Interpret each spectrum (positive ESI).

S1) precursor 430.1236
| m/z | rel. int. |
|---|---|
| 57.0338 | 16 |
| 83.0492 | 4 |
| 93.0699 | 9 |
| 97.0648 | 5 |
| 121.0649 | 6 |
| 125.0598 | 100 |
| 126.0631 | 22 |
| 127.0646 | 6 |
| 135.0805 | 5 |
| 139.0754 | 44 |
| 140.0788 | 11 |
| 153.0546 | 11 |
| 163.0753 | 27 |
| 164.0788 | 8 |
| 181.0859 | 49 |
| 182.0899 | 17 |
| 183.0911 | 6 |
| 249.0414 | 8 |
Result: Low-mass fragments fit 153.0546 C8H9O3+, 139.0754 C8H11O2+, 135.0805 C9H11O+, 125.0598 C7H9O2+, 121.0649 C8H9O+, 93.0699 C7H9+, 57.0338 C3H5O+. RT = 4.1 min

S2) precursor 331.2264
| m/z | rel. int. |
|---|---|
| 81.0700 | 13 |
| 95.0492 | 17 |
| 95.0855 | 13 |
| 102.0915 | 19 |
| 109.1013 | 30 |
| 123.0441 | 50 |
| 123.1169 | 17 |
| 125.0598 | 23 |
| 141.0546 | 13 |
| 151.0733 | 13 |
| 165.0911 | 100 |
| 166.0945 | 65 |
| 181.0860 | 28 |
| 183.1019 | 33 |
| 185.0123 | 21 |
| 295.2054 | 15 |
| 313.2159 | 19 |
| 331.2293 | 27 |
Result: Ion formula probably C21H31O3+. Confidence 0.85. RT = 3.3 min.
Candidates for C21H30O3 [M+H]+, with the chance of each: CC(C)=CCCC(C)=C(O)CCC(C)=CCc1cc(O)ccc1O (0.14) | Turricolol E, CC(C)=CCCC(=CCCC(C)=CCc1cc(O)ccc1O)CO (0.06) | something else (0.80)
Assigned peaks: 81.0700: C6H9+ | 95.0492: C6H7O+ | 95.0855: C7H11+ | 109.1013: C8H13+ | 123.0441: C7H7O2+ | 123.1169: C9H15+ | 125.0598: C7H9O2+ | 141.0546: C7H9O3+ (loss of C14H22) | 165.0911: C10H13O2+ (loss of C11H18O) | 181.0860: C10H13O3+ (loss of C11H18) | 183.1019: C10H15O3+ (loss of C11H16) | 295.2054: C21H27O+ (loss of 2 H2O) | 313.2159: C21H29O2+ (loss of H2O) | 331.2293: C21H31O3+ precursor

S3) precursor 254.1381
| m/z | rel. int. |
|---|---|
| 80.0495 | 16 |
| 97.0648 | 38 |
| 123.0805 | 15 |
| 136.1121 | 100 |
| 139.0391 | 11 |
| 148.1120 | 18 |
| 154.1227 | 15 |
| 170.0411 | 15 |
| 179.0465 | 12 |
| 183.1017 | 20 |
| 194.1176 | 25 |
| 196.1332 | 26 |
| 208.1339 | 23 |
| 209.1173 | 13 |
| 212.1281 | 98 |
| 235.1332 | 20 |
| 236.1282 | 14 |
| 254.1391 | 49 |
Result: Ion C13H20NO4+, likely [M+H]+ of C13H19NO4; structure open. Confidence 0.86. RT = 4.3 min.
Assigned peaks: 80.0495: C5H6N+ (loss of C8H14O4) | 97.0648: C6H9O+ (loss of C7H11NO3) | 123.0805: C8H11O+ (loss of C5H9NO3) | 136.1121: C9H14N+ (loss of C4H6O4) | 139.0391: C7H7O3+ (loss of C6H13NO) | 148.1120: C10H14N+ (loss of C3H6O4) | 154.1227: C9H16NO+ (loss of C4H4O3) | 183.1017: C10H15O3+ (loss of C3H5NO) | 194.1176: C11H16NO2+ (loss of C2H4O2) | 196.1332: C11H18NO2+ (loss of C2H2O2) | 208.1339: C12H18NO2+ (loss of CH2O2) | 209.1173: C12H17O3+ (loss of CH3NO) | 212.1281: C11H18NO3+ (loss of C2H2O) | 236.1282: C13H18NO3+ (loss of H2O) | 254.1391: C13H20NO4+ precursor

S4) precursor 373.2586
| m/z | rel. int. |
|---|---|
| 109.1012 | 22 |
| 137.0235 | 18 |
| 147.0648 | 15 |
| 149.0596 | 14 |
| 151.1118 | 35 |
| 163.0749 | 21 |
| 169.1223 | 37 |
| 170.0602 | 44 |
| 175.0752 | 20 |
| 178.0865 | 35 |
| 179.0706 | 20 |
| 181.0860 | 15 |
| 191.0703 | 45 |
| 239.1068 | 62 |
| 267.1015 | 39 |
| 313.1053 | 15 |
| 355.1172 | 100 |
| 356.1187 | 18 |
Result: Ion formula probably C20H37O6+. This scan alone may not settle the call. RT = 3.9 min

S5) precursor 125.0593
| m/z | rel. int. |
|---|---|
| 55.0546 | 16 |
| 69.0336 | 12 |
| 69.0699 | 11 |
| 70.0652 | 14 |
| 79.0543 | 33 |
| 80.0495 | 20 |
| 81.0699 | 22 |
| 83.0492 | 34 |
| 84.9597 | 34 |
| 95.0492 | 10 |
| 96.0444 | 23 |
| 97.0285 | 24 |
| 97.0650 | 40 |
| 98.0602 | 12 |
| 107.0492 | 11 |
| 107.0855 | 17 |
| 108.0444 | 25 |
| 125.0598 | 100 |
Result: Precursor loses CO to 97.0650, C2H4 to 97.0285, C2H2O to 83.0492, CH2O2 to 79.0543. Low-mass fragments fit 107.0492 C7H7O+, 97.0650 C6H9O+, 97.0285 C5H5O2+, 96.0444 C5H6NO+, 95.0492 C6H7O+, 83.0492 C5H7O+, 81.0699 C6H9+, 80.0495 C5H6N+, 79.0543 C6H7+, 69.0699 C5H9+, 69.0336 C4H5O+, 55.0546 C4H7+. RT = 4.2 min

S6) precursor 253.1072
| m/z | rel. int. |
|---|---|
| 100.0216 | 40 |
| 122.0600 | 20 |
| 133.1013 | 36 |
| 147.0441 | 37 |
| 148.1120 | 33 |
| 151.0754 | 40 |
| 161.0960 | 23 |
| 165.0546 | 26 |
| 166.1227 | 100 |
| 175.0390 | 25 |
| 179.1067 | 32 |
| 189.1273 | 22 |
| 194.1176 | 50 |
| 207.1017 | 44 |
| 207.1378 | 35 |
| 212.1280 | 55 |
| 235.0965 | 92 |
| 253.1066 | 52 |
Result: The ion is C13H17O5+. Another ion of the same compound would help confirm this. Confidence 0.97. RT = 3.9 min.
Assigned peaks: 133.1013: C10H13+ (loss of C3H4O5) | 147.0441: C9H7O2+ (loss of C4H10O3) | 151.0754: C9H11O2+ (loss of C4H6O3) | 161.0960: C11H13O+ (loss of C2H4O4) | 165.0546: C9H9O3+ (loss of C4H8O2) | 175.0390: C10H7O3+ (loss of C3H10O2) | 179.1067: C11H15O2+ (loss of C2H2O3) | 207.1017: C12H15O3+ (loss of CH2O2) | 235.0965: C13H15O4+ (loss of H2O) | 253.1066: C13H17O5+ precursor

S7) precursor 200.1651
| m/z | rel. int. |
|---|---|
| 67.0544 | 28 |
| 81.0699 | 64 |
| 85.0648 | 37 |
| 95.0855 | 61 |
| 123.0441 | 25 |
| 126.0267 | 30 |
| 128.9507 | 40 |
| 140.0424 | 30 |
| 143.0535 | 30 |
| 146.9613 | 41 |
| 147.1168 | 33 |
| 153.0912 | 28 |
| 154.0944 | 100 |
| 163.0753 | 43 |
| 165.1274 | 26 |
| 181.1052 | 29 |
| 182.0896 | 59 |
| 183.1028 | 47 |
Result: Ion formula probably C11H22NO2+. The call may need more than this one scan. RT = 4.0 min

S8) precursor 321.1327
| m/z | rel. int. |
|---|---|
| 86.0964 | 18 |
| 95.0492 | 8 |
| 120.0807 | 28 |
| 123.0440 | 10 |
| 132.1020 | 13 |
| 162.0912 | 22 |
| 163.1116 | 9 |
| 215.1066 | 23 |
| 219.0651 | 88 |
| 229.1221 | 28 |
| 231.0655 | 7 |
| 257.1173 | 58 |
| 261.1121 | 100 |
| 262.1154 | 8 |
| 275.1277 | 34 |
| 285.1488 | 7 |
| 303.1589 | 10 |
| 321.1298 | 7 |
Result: Precursor loses CH2O2 to 275.1277, C2H4O2 to 261.1121, CH2O2 + H2O to 257.1173. Low-mass fragments fit 163.1116 C11H15O+, 132.1020 C6H14NO2+, 123.0440 C7H7O2+, 120.0807 C8H10N+, 95.0492 C6H7O+, 86.0964 C5H12N+. Often a marker: 120.0807 (phenylalanine immonium), 86.0964 (leucine or isoleucine immonium); isomers are possible. Candidate ion formulas, none certain: C12H22ClN4O4+, score 0.11. RT = 4.3 min

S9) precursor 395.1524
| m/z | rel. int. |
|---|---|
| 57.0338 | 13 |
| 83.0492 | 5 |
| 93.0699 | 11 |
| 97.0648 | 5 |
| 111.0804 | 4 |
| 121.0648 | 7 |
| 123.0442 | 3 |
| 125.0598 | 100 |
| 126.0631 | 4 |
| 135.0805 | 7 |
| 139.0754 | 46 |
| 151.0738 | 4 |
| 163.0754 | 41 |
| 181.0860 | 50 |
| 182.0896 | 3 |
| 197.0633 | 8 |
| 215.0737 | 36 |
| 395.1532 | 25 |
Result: Candidate ion formulas, none certain: C20H27O6S+, score 0.76. The first would be C20H26O6S as [M+H]+. Assuming C20H27O6S+: peaks explained: 215.0737 C10H15O3S+, 197.0633 C10H13O2S+, 181.0860 C10H13O3+, 163.0754 C10H11O2+, 139.0754 C8H11O2+, 135.0805 C9H11O+, 125.0598 C7H9O2+, 121.0648 C8H9O+, 97.0648 C6H9O+, 93.0699 C7H9+, 83.0492 C5H7O+, 57.0338 C3H5O+. RT = 3.9 min

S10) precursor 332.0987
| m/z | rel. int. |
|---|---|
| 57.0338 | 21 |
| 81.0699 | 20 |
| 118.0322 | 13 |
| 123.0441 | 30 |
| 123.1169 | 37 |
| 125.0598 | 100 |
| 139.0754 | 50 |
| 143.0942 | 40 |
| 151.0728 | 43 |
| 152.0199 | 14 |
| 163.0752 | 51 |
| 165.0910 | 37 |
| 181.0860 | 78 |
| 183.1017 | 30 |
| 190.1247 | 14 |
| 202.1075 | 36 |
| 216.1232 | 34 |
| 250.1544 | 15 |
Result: Low-mass fragments fit 125.0598 C7H9O2+, 123.1169 C9H15+, 123.0441 C7H7O2+, 81.0699 C6H9+, 57.0338 C3H5O+. Candidate ion formulas, none certain: C14H22NO4S2+, score 0.19. RT = 3.5 min

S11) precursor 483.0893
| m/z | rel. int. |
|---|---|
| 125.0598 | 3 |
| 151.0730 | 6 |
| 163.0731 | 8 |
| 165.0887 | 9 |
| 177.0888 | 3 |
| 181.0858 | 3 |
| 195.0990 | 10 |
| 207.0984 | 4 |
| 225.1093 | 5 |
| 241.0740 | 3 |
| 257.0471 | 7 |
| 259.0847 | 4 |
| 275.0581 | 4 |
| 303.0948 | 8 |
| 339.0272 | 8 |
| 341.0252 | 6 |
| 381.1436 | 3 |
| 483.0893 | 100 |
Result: Low-mass fragments fit 125.0598 C7H9O2+. RT = 3.5 min

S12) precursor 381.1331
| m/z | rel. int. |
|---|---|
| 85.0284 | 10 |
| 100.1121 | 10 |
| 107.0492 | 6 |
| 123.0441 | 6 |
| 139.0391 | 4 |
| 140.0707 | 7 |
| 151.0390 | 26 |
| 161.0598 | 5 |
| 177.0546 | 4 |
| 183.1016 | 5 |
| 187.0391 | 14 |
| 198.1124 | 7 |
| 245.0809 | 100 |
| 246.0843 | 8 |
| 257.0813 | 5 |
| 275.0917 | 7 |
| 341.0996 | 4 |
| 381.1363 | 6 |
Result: Ion formula probably C22H21O6+. This scan alone may not settle the call. Confidence 0.84. RT = 4.0 min.
Assigned peaks: 85.0284: C4H5O2+ | 107.0492: C7H7O+ | 123.0441: C7H7O2+ | 139.0391: C7H7O3+ | 151.0390: C8H7O3+ | 161.0598: C10H9O2+ | 183.1016: C10H15O3+ (loss of C12H6O3) | 187.0391: C11H7O3+ (loss of C11H14O3) | 245.0809: C14H13O4+ (loss of C8H8O2) | 257.0813: C15H13O4+ (loss of C7H8O2) | 275.0917: C15H15O5+ (loss of C7H6O) | 381.1363: C22H21O6+ precursor

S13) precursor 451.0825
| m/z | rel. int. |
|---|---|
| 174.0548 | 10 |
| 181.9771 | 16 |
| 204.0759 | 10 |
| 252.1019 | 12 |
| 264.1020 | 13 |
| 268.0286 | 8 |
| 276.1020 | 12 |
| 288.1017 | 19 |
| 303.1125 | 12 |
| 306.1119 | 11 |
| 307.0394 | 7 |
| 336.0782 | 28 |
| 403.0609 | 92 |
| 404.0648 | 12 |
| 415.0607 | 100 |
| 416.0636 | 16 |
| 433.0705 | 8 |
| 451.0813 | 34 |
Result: Precursor loses 2 H2O to 415.0607. RT = 4.0 min

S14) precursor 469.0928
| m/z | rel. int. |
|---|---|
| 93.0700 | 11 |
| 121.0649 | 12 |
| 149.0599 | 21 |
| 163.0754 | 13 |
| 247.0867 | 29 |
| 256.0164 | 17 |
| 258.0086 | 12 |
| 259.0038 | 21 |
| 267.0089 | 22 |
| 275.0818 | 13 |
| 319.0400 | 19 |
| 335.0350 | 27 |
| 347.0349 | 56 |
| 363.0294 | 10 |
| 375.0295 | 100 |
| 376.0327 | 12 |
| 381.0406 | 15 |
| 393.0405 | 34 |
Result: Likely metal adduct ion. Confidence 0.60. RT = 3.7 min

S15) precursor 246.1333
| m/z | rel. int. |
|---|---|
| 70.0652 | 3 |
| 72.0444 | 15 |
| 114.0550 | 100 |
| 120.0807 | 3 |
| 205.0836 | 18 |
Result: Ion C11H20NO5+, likely [M+H]+ of C11H19NO5; structure open. Likely class: Carboxylic acids and derivatives. Confidence 0.88. RT = 3.4 min.
Assigned peaks: 72.0444: C3H6NO+ (loss of C8H14O4) | 114.0550: C5H8NO2+ (loss of C6H12O3)

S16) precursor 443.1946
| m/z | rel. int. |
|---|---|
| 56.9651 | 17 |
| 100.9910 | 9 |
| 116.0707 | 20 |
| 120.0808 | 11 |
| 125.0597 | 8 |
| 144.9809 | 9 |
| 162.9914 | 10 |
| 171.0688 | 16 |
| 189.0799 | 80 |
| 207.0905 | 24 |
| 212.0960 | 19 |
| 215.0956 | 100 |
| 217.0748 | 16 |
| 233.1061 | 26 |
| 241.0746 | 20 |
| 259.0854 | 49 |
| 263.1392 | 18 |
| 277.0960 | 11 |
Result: Likely calcium adduct ion: CaC18H33N3O7+. Confidence 0.52. RT = 3.5 min

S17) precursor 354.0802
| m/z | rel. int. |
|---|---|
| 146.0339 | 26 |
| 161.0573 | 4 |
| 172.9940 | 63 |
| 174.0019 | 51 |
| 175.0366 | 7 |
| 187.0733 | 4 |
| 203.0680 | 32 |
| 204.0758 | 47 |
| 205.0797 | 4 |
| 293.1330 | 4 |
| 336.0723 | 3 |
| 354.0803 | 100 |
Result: Candidate ion formulas, none certain: C14H21NNaO4S2+, score 0.10. RT = 3.5 min

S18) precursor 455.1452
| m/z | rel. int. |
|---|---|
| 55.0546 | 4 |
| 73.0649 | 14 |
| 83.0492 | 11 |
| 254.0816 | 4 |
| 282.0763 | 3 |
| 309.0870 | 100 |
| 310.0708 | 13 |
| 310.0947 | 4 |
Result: Precursor loses C6H10O4 to 309.0870. Candidate ion formulas, none certain: C23H23N2O8+, score 0.72. The first would be C23H22N2O8 as [M+H]+. Assuming C23H23N2O8+: peaks explained: 310.0708 C17H12NO5+, 309.0870 C17H13N2O4+, 83.0492 C5H7O+, 73.0649 C4H9O+, 55.0546 C4H7+. RT = 4.2 min

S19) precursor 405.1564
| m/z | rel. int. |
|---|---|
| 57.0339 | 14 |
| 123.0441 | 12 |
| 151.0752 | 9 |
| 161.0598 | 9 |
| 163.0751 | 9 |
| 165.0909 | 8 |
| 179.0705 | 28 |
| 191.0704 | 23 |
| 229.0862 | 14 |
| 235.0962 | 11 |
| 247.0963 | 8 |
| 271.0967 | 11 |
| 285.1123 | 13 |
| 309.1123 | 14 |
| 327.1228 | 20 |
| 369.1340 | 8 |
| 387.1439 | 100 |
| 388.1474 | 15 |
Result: Low-mass fragments fit 123.0441 C7H7O2+, 57.0339 C3H5O+. RT = 4.2 min

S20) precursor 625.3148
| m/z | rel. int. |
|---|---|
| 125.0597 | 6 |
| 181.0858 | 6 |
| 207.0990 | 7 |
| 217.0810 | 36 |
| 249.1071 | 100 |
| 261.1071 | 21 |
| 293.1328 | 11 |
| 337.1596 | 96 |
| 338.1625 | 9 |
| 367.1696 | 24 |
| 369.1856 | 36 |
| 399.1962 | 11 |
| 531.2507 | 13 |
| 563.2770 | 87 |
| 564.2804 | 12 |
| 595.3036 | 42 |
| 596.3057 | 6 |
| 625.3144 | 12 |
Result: Precursor loses CH2O to 595.3036. Low-mass fragments fit 125.0597 C7H9O2+. RT = 4.3 min

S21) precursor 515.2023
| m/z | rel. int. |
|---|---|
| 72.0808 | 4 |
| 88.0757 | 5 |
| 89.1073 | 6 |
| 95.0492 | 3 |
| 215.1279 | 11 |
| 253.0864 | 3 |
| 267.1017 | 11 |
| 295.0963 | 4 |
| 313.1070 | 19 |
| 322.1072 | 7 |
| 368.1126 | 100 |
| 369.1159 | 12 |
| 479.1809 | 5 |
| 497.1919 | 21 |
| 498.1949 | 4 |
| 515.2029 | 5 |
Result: Ion formula probably C26H31N2O9+. Confidence 0.53. RT = 4.2 min.
Assigned peaks: 88.0757: C4H10NO+ | 89.1073: C4H13N2+ | 215.1279: C11H19O4+ | 267.1017: C17H15O3+ | 313.1070: C18H17O5+ | 322.1072: C19H16NO4+ (loss of C7H15NO5) | 368.1126: C20H18NO6+ (loss of C6H13NO3) | 479.1809: C26H27N2O7+ (loss of 2 H2O) | 497.1919: C26H29N2O8+ (loss of H2O) | 515.2029: C26H31N2O9+ precursor

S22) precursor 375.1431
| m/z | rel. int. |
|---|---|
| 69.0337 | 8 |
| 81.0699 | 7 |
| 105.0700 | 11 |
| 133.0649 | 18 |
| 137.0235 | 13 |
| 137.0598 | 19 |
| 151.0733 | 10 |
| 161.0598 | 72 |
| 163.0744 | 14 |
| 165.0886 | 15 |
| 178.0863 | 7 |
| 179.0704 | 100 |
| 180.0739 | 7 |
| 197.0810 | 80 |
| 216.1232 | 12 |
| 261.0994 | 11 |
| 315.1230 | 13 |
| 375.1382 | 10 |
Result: Ion formula probably C20H23O7+. Confidence 0.51. RT = 4.0 min.
Assigned peaks: 69.0337: C4H5O+ | 81.0699: C6H9+ | 105.0700: C8H9+ | 133.0649: C9H9O+ | 137.0235: C7H5O3+ | 137.0598: C8H9O2+ | 161.0598: C10H9O2+ | 179.0704: C10H11O3+ (loss of C10H12O4) | 197.0810: C10H13O4+ (loss of C10H10O3) | 315.1230: C18H19O5+ (loss of C2H4O2)

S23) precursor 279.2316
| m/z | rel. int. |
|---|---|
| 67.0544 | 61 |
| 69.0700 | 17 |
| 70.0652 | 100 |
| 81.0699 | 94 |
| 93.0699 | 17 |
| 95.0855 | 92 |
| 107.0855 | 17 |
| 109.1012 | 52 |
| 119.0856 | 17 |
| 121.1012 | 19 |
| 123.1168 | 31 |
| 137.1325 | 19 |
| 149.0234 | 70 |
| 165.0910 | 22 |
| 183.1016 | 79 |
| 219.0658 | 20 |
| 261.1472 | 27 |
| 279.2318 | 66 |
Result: Low-mass fragments fit 137.1325 C10H17+, 123.1168 C9H15+, 121.1012 C9H13+, 119.0856 C9H11+, 109.1012 C8H13+, 107.0855 C8H11+, 95.0855 C7H11+, 93.0699 C7H9+, 81.0699 C6H9+, 70.0652 C4H8N+, 69.0700 C5H9+, 67.0544 C5H7+. Often a marker: 70.0652 (proline immonium); isomers are possible. RT = 3.9 min

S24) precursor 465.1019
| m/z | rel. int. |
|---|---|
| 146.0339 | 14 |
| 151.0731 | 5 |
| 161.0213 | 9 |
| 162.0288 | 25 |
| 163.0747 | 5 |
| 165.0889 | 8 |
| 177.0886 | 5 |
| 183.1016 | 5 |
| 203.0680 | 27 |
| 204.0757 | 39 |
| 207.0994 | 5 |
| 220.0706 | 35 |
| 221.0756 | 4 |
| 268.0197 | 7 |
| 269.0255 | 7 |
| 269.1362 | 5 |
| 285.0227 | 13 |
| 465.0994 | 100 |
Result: Unassigned. RT = 3.8 min

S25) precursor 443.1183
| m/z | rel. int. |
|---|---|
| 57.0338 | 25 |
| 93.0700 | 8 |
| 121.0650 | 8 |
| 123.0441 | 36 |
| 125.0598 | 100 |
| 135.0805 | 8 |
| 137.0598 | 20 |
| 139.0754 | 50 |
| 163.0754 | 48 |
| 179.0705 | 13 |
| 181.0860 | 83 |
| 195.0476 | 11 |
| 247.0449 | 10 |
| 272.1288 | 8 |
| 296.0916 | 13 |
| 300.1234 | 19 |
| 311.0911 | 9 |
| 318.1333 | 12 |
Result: Low-mass fragments fit 139.0754 C8H11O2+, 137.0598 C8H9O2+, 135.0805 C9H11O+, 125.0598 C7H9O2+, 123.0441 C7H7O2+, 121.0650 C8H9O+, 93.0700 C7H9+, 57.0338 C3H5O+. RT = 3.8 min

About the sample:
Species: Alternaria
Mass spectrometer: Q Exactive
Method: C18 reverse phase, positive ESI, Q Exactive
Material: fungal culture extract
Extract: ethyl acetate
Time: 3 weeks
Dataset: Chemical and Genetic Fungal Diversity
Tags: LCMS, ALTERNARIA
Accession: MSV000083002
